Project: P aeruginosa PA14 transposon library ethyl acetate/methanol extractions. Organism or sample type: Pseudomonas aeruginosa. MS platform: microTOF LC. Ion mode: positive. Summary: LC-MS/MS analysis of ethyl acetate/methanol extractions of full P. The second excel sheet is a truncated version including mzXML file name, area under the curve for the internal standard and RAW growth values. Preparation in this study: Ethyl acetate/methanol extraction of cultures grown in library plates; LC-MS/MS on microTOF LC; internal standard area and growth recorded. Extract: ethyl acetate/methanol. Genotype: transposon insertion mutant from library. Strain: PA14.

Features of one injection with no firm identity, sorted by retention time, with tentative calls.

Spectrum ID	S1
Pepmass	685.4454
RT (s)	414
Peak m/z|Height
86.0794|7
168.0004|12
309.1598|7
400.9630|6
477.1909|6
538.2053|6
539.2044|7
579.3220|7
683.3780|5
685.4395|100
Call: Tentative composition C42H63NaO4P+. This ion alone may not settle the call.

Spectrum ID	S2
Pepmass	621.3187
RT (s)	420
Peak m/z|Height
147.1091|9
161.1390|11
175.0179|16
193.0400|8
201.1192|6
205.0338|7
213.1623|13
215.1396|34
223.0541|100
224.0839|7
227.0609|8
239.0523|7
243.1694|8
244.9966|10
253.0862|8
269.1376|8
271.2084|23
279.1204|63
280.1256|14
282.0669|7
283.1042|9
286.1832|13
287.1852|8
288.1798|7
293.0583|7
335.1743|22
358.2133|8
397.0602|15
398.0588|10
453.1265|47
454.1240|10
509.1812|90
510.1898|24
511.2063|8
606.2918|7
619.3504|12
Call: Tentative composition C33H51O7P2+.
Peak assignments: 213.1623 C16H21+; 244.9966 C5H11O7P2+; 271.2084 C19H27O+; 397.0602 C17H19O7P2+; 453.1265 C21H27O7P2+; 509.1812 C25H35O7P2+; 511.2063 C25H37O7P2+
Possible structures for C33H50O7P2 [M+H]+ (probability): CC(C)(C)c1ccc(OP2OCC3(CO2)COP(=O)(Oc2ccc(C(C)(C)C)cc2C(C)(C)C)OC3)c(C(C)(C)C)c1 28%; not listed 72%

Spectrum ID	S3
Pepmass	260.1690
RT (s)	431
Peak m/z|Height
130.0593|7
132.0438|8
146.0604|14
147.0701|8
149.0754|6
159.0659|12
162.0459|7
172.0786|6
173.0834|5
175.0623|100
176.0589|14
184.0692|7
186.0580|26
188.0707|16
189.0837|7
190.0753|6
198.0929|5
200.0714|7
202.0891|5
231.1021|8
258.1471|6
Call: Probably not a sample metabolite as such: calcium adduct ion, CaC15H26N+. This scan alone may not settle the call.

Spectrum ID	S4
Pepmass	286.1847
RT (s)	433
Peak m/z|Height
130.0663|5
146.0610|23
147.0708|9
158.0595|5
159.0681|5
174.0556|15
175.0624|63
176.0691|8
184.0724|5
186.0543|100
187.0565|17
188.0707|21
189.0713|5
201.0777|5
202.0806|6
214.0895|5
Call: Probably not a sample metabolite as such: calcium adduct ion, CaC15H29NNa+.

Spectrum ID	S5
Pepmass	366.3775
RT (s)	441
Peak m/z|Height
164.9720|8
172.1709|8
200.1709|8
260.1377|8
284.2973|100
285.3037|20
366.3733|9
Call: Tentative composition C24H48NO+. This scan alone may not settle the call.
Peak assignments: 172.1709 C10H22NO+; 284.2973 C18H38NO+ (loss of C6H10); 366.3733 C24H48NO+ (precursor)
Possible structures for C24H47NO [M+H]+ (probability): N-cyclohexyloctadecanamide, CCCCCCCCCCCCCCCCCC(=O)NC1CCCCC1 18%; not listed 82%

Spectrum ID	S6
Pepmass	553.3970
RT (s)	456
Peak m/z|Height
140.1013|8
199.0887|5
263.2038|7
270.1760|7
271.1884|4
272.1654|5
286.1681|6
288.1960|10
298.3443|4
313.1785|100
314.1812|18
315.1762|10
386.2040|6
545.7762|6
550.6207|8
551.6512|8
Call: Tentative composition C30H58NaO5S+.
Peak assignments: 263.2038 C14H31O2S+; 313.1785 C15H30NaO3S+
Possible structures for C30H58O5S [M+Na]+ (probability): Didodecyl 3,3'-sulphinylbispropionate, CCCCCCCCCCCCOC(=O)CC[S+]([O-])CCC(=O)OCCCCCCCCCCCC 35%; not listed 65%

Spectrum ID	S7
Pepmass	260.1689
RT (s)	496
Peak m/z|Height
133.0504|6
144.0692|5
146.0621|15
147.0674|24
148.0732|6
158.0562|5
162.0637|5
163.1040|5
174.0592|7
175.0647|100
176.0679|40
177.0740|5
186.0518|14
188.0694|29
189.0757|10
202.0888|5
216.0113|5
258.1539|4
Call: Probably not a sample metabolite as such: calcium adduct ion, CaC15H26N+. This scan alone may not settle the call.
